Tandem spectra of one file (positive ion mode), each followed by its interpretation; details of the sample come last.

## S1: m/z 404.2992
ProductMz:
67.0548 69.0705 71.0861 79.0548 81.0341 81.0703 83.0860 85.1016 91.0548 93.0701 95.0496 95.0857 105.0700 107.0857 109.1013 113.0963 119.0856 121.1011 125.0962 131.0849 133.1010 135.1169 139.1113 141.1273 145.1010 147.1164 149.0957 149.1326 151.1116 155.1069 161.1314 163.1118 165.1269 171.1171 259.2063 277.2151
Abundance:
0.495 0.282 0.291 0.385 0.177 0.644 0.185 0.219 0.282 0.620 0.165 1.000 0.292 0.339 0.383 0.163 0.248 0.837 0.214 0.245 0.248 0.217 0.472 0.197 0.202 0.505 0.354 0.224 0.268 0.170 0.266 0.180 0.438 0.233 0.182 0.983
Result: A weak lead: MG 18:2;O2, C21H38O6, [M+NH4]+. Confidence 0.50. RT 540 s.
Fragment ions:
m/z 277.2151 C18H29O2+
m/z 259.2063 C18H27O+
m/z 171.1171 C13H15+
m/z 165.1269 C11H17O+
m/z 163.1118 C11H15O+
m/z 155.1069 C9H15O2+
m/z 151.1116 C10H15O+
m/z 149.1326 C11H17+
m/z 149.0957 C10H13O+
m/z 147.1164 C11H15+
m/z 145.1010 C11H13+
m/z 141.1273 C9H17O+
m/z 139.1113 C9H15O+
m/z 135.1169 C10H15+
m/z 133.1010 C10H13+
m/z 131.0849 C10H11+
m/z 125.0962 C8H13O+
m/z 121.1011 C9H13+
m/z 119.0856 C9H11+
m/z 113.0963 C7H13O+
m/z 109.1013 C8H13+
m/z 107.0857 C8H11+
m/z 105.0700 C8H9+
m/z 95.0857 C7H11+
m/z 95.0496 C6H7O+
m/z 93.0701 C7H9+
m/z 91.0548 C7H7+
m/z 85.1016 C6H13+
m/z 83.0860 C6H11+
m/z 81.0703 C6H9+
m/z 81.0341 C5H5O+
m/z 79.0548 C6H7+
m/z 71.0861 C5H11+
m/z 69.0705 C5H9+
m/z 67.0548 C5H7+

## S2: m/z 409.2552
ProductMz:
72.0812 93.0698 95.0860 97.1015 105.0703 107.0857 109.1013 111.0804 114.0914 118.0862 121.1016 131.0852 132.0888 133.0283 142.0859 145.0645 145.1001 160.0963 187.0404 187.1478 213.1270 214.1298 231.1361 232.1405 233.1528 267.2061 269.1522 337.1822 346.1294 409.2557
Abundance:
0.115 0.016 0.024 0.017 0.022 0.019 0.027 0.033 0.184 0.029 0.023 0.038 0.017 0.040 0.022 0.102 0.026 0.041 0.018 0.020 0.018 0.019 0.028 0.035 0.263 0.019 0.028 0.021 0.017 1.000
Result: The ion is C21H38NaO6+. Another ion of the same compound would help confirm this. RT 541 s.

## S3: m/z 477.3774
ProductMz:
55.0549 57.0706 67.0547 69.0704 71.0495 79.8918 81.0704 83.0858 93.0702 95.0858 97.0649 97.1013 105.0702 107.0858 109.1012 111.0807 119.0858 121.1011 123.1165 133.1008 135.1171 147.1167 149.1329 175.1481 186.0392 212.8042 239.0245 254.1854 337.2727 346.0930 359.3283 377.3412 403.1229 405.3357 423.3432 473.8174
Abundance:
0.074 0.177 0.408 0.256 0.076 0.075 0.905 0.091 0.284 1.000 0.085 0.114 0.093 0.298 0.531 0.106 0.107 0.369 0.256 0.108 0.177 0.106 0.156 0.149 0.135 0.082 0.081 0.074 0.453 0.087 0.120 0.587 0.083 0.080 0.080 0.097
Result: Likely formula C26H52O7 ([M+H]+, ion C26H53O7+). This scan alone may not settle the call. Confidence 0.78. RT 543 s.
Fragment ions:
m/z 405.3357 C26H45O3+ (H8O4 lost)
m/z 377.3412 C25H45O2+
m/z 175.1481 C13H19+
m/z 149.1329 C11H17+
m/z 147.1167 C11H15+
m/z 135.1171 C10H15+
m/z 133.1008 C10H13+
m/z 123.1165 C9H15+
m/z 121.1011 C9H13+
m/z 119.0858 C9H11+
m/z 111.0807 C7H11O+
m/z 109.1012 C8H13+
m/z 107.0858 C8H11+
m/z 105.0702 C8H9+
m/z 97.1013 C7H13+
m/z 97.0649 C6H9O+
m/z 95.0858 C7H11+
m/z 93.0702 C7H9+
m/z 83.0858 C6H11+
m/z 81.0704 C6H9+
m/z 71.0495 C4H7O+
m/z 69.0704 C5H9+
m/z 67.0547 C5H7+
m/z 57.0706 C4H9+
m/z 55.0549 C4H7+

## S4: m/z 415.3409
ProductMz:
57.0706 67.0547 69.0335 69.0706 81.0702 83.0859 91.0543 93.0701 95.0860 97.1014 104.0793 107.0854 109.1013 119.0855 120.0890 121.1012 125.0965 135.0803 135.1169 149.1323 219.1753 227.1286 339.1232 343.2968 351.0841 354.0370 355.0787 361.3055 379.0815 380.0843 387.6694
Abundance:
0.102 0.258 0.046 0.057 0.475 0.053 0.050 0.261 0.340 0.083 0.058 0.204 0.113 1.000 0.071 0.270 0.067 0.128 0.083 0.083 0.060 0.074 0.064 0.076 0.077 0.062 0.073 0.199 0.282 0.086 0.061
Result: Likely formula C24H46O5 ([M+H]+, ion C24H47O5+). Confidence 0.76. RT 547 s.
Fragment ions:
m/z 227.1286 C12H19O4+
m/z 219.1753 C15H23O+
m/z 149.1323 C11H17+
m/z 135.1169 C10H15+
m/z 135.0803 C9H11O+
m/z 125.0965 C8H13O+
m/z 121.1012 C9H13+
m/z 119.0855 C9H11+
m/z 109.1013 C8H13+
m/z 107.0854 C8H11+
m/z 97.1014 C7H13+
m/z 95.0860 C7H11+
m/z 93.0701 C7H9+
m/z 91.0543 C7H7+
m/z 83.0859 C6H11+
m/z 81.0702 C6H9+
m/z 69.0706 C5H9+
m/z 69.0335 C4H5O+
m/z 67.0547 C5H7+
m/z 57.0706 C4H9+

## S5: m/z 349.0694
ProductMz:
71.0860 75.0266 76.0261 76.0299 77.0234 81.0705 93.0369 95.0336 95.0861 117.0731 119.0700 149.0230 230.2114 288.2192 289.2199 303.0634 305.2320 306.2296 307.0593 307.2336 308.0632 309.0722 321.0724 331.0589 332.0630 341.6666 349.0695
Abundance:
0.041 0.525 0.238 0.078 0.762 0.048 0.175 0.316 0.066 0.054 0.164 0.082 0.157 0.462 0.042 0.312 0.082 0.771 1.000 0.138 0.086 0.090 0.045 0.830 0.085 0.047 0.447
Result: Likely formula C20H12O6 ([M+H]+, ion C20H13O6+). RT 560 s.

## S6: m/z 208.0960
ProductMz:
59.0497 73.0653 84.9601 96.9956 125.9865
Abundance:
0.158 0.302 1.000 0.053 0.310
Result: Fragments with one fitting formula: 73.0653 C4H9O+, 59.0497 C3H7O+. RT 565 s.

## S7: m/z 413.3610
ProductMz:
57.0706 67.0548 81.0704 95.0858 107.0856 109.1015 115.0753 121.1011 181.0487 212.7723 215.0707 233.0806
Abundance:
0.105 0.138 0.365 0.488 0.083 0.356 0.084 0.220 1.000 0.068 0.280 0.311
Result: Tentative composition C25H49O4+. Confidence 0.80. RT 567 s.
Fragment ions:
m/z 121.1011 C9H13+
m/z 115.0753 C6H11O2+
m/z 109.1015 C8H13+
m/z 107.0856 C8H11+
m/z 95.0858 C7H11+
m/z 81.0704 C6H9+
m/z 67.0548 C5H7+
m/z 57.0706 C4H9+

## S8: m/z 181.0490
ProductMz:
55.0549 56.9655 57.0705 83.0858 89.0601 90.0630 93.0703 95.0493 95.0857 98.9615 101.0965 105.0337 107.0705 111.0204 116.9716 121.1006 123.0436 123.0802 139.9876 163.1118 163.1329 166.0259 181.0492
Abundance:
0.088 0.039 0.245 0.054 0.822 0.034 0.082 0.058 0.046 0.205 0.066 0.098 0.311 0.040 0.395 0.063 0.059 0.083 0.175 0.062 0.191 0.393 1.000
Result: Fragments with one fitting formula: 107.0705 C4H11O3+, 95.0493 C6H7O+, 93.0703 C7H9+, 89.0601 C4H9O2+, 57.0705 C4H9+, 55.0549 C4H7+. Possible markers: 89.0601 (polyethylene glycol unit). RT 567 s.

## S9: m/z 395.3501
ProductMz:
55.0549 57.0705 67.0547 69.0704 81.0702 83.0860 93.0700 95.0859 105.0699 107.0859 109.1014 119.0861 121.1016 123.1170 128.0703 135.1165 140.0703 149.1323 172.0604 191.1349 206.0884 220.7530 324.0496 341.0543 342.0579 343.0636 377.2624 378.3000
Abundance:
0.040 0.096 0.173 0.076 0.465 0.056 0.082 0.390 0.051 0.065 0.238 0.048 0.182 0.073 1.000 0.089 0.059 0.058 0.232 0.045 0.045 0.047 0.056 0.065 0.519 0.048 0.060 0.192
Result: Fragments with one fitting formula: 149.1323 C11H17+, 135.1165 C10H15+, 123.1170 C9H15+, 121.1016 C9H13+, 109.1014 C8H13+, 107.0859 C8H11+, 105.0699 C8H9+, 95.0859 C7H11+, 93.0700 C7H9+, 83.0860 C6H11+, 81.0702 C6H9+, 69.0704 C5H9+, 67.0547 C5H7+, 57.0705 C4H9+. RT 570 s.

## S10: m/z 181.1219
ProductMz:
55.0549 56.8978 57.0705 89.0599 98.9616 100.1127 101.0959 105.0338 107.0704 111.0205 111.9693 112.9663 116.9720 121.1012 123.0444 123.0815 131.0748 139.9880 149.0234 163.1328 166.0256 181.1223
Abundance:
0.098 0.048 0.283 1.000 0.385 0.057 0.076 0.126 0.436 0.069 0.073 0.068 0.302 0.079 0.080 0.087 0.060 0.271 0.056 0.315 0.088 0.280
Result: Tentative composition C11H17O2+. Another ion of the same compound would help confirm this. RT 590 s.

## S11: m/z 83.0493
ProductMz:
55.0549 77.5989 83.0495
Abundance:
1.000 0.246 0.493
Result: The ion is C5H7O+. Another ion of the same compound would help confirm this. Confidence 0.98. RT 591 s.
Fragment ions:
m/z 83.0495 precursor
m/z 55.0549 C4H7+ (CO lost)

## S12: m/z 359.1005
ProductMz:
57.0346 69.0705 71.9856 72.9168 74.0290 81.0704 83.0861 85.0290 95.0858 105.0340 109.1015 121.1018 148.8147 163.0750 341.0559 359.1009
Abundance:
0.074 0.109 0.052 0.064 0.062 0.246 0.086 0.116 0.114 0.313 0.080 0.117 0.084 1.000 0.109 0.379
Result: Ranked ion formulas (unconfirmed): C13H19N4O6S+ 0.15. Fragments with one fitting formula: 121.1018 C9H13+, 109.1015 C8H13+, 95.0858 C7H11+, 85.0290 C4H5O2+, 83.0861 C6H11+, 81.0704 C6H9+, 69.0705 C5H9+. RT 592 s.

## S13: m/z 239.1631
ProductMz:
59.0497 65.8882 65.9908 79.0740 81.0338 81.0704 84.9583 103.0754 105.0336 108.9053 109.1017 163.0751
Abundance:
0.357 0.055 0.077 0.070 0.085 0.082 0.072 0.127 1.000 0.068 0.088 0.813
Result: Likely formula C14H22O3 ([M+H]+, ion C14H23O3+). Confidence 0.73. RT 628 s.
Fragment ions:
m/z 109.1017 C8H13+
m/z 105.0336 C7H5O+
m/z 103.0754 C5H11O2+
m/z 81.0704 C6H9+
m/z 81.0338 C5H5O+
m/z 59.0497 C3H7O+

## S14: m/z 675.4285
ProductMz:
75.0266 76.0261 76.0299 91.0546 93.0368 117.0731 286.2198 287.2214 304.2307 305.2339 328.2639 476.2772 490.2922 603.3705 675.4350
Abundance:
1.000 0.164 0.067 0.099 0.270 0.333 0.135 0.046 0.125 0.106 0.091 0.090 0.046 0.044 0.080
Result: The ion is C34H60N4NaO8+. This scan alone may not settle the call. Some main peaks are unassigned, so the spectrum may be mixed. RT 636 s.

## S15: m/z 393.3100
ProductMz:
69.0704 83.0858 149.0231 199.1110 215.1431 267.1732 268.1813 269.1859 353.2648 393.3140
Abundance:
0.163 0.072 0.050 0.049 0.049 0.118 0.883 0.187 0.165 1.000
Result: Ranked ion formulas (unconfirmed): C23H41N2O3+ 0.72. Top candidate: [M+H]+ of C23H40N2O3. Assuming C23H41N2O3+: fragments: 215.1431 C15H19O+, 199.1110 C14H15O+, 149.0231 C8H5O3+, 83.0858 C6H11+, 69.0704 C5H9+. RT 675 s.

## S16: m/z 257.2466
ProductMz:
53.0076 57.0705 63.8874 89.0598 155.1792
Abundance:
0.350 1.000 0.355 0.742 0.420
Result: Likely formula C16H32O2 ([M+H]+, ion C16H33O2+). Confidence 0.80. RT 677 s.
Ranked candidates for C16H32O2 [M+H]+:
Dodecyl isobutyrate, CCCCCCCCCCCCOC(=O)C(C)C 0.30
Dodecyl butyrate, CCCCCCCCCCCCOC(=O)CCC 0.25
2,5-dimethylhexyl 2-ethylhexanoate, CCCCC(CC)C(=O)OCC(C)CCC(C)C 0.08
Hexyl decanoate, CCCCCCCCCC(=O)OCCCCCC 0.05
not listed 0.32
Fragment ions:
m/z 155.1792 C11H23+
m/z 57.0705 C4H9+

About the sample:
Listed for the study as a whole: Bacteria, Fungi
Mass spectrometer: Q Exactive Plus
Material: building material coupon swab
Setting: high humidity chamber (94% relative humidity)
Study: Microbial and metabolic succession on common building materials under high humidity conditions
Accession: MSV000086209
